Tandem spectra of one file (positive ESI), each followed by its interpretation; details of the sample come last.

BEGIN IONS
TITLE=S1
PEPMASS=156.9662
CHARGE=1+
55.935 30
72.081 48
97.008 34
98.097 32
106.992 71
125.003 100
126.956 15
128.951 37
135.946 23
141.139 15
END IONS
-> Likely inorganic or metal-containing ion. Eluted at 4 s.

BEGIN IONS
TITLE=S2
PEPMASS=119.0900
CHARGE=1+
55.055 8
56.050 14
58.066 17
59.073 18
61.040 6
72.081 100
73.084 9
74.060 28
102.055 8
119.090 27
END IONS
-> No formula scored well. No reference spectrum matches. Eluted at 40 s.

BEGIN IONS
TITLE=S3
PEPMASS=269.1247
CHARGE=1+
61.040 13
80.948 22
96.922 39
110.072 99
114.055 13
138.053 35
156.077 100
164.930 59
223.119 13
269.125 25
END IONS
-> [M+H]+ of C11H16N4O4; a weak lead is N-Acetyl-L-carnosine, CC(=O)NCCC(=O)NC(Cc1cnc[nH]1)C(=O)O or something close to it. Likely class: Carboxylic acids and derivatives. Eluted at 41 s.
Chance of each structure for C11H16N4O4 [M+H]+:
N-Acetyl-L-carnosine, CC(=O)NCCC(=O)NC(Cc1cnc[nH]1)C(=O)O (0.34)
Hydroxyprolyl-Histidine, O=C(O)C(Cc1cnc[nH]1)NC(=O)C1CC(O)CN1 (0.08)
NC(C=O)CCC(=O)NC(Cc1cnc[nH]1)C(=O)O (in silico) (0.03)
something else (0.55)
Fragment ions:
110.072 C5H8N3+
114.055 C5H8NO2+
156.077 C6H10N3O2+
223.119 C10H15N4O2+ loss of CH2O2
269.125 precursor

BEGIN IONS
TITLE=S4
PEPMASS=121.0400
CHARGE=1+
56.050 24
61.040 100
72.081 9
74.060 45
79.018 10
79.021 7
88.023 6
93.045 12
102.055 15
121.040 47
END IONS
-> Ion formula probably C6H5N2O+. Eluted at 44 s.

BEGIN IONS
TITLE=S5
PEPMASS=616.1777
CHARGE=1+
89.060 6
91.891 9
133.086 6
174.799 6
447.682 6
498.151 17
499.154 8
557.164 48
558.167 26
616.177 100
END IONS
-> Small ions: 133.086 C6H13O3+, 89.060 C4H9O2+. No formula scored well. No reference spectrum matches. Eluted at 322 s.

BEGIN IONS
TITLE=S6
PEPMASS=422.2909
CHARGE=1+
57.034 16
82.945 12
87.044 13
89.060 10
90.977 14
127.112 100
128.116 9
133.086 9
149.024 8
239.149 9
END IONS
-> Ion formula probably C24H40NO5+. Eluted at 455 s.
Fragment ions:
57.034 C3H5O+
87.044 C4H7O2+
127.112 C8H15O+
149.024 C8H5O3+

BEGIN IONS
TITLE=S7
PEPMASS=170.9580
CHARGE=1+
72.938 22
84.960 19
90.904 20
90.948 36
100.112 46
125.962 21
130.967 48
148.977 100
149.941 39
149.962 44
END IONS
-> Likely inorganic or metal-containing ion. Eluted at 631 s.

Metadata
Source: Rattus norvegicus
Mass spectrometer: Q Exactive
Sex: male
Title: Nicotine Feeding Response Metabolomics
MassIVE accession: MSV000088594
